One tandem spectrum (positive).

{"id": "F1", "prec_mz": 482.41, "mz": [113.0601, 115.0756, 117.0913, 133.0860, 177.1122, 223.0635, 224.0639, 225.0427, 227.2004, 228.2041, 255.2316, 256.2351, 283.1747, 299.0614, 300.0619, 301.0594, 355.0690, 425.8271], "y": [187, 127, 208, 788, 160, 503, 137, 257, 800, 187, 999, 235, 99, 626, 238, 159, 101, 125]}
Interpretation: By mass alone: 117.0913 C6H13O2+, 115.0756 C6H11O2+, 113.0601 C6H9O2+. RT = 2078 s

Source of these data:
Source: Theonella swinhoei
Acquired on: Q Exactive
Preparation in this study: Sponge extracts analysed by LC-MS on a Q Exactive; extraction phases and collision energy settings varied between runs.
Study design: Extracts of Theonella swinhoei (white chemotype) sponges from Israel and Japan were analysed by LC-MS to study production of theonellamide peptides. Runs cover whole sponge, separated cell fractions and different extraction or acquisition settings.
Project: Theonella swinhoei (white chemotype)
MassIVE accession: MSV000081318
